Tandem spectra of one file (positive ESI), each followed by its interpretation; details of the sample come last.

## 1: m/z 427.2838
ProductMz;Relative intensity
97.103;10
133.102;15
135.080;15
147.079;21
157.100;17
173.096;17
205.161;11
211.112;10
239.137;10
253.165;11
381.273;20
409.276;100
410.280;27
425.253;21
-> The ion is C27H39O4+. RT = 335 s

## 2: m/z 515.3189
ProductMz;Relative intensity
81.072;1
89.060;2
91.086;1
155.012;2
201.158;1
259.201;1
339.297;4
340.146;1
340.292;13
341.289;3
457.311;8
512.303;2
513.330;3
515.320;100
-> Best ion formula, uncertain: C25H48NaO9+. Another ion of the same compound would help confirm this. RT = 340 s

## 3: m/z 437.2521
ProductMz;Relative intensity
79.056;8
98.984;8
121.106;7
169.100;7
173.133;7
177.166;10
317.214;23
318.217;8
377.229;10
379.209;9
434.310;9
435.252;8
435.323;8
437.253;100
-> Best ion formula, uncertain: C24H37O7+. RT = 351 s

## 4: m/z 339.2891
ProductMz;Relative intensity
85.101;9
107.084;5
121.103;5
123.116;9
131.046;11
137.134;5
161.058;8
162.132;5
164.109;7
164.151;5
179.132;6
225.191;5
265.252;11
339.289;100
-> Best ion formula, uncertain: C21H39O3+. RT = 356 s

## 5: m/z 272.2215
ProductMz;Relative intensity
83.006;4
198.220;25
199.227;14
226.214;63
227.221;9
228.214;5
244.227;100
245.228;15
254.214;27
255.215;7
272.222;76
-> Best ion formula, uncertain: C15H30NO3+. This scan alone may not settle the call. RT = 362 s

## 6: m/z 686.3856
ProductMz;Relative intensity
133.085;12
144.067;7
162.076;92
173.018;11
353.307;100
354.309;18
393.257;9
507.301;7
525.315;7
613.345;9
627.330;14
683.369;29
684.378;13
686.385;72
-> Fragments with one fitting formula: 162.076 C6H12NO4+. RT = 364 s

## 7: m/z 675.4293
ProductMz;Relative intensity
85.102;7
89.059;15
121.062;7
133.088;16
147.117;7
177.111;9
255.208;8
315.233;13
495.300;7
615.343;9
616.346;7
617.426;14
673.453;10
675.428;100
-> Fragments with one fitting formula: 147.117 C11H15+, 85.102 C6H13+. RT = 368 s

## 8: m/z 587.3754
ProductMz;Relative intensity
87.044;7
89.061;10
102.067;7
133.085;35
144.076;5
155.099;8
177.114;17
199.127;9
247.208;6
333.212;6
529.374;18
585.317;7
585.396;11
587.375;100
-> Fragments with one fitting formula: 144.076 C5H10N3O2+, 87.044 C4H7O2+. RT = 369 s

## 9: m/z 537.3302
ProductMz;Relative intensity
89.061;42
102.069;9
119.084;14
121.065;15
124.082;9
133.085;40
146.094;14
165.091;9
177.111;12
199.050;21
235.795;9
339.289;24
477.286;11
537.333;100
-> Fragments with one fitting formula: 165.091 C10H13O2+, 121.065 C8H9O+. RT = 370 s

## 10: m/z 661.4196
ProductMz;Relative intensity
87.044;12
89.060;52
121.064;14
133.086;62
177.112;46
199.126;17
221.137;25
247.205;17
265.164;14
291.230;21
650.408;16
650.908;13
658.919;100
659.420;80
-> Fragments with one fitting formula: 133.086 C6H13O3+, 87.044 C4H7O2+. Often a marker: 133.086 (polyethylene glycol unit); isomers are possible. RT = 377 s

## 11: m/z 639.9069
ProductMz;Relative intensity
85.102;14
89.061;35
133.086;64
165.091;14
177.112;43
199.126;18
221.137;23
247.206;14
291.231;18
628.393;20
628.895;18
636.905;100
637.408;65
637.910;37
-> Fragments with one fitting formula: 133.086 C6H13O3+. Often a marker: 133.086 (polyethylene glycol unit); isomers are possible. RT = 378 s

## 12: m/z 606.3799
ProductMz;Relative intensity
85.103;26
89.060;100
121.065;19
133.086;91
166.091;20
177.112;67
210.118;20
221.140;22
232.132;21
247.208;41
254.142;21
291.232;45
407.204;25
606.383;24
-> Best ion formula, uncertain: C28H57NNaO11+. Another ion of the same compound would help confirm this. Confidence 0.76. RT = 379 s.
Assigned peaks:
  606.383: C28H57NNaO11+ (precursor)
  291.232: C19H31O2+
  221.140: C13H19NO2+•
  177.112: C8H17O4+
  133.086: C6H13O3+
  121.065: C8H9O+
  89.060: C4H9O2+

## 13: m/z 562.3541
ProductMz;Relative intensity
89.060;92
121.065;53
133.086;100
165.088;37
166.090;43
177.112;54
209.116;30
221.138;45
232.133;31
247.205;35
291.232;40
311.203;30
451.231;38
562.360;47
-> Fragments with one fitting formula: 133.086 C6H13O3+, 121.065 C8H9O+. Often a marker: 133.086 (polyethylene glycol unit); isomers are possible. RT = 380 s

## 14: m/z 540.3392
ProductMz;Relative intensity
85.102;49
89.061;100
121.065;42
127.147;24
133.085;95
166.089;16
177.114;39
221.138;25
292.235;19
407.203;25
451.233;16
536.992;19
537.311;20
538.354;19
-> Fragments with one fitting formula: 121.065 C8H9O+. RT = 381 s

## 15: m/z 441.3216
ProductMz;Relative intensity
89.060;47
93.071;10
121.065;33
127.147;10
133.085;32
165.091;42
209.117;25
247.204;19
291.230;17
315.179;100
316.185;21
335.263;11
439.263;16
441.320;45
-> Fragments with one fitting formula: 121.065 C8H9O+, 89.060 C4H9O2+. Often a marker: 89.060 (polyethylene glycol unit); isomers are possible. RT = 389 s

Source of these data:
Species: Homo sapiens
Acquired on: maXis impact HD
Material: stool (fecal swab)
Extract: 90% ethanol-water
Method: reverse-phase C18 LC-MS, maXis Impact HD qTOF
Title: American Gut Phase 1 - Metabolomics
Tags: human, stool, fecal, metabolome
Accession: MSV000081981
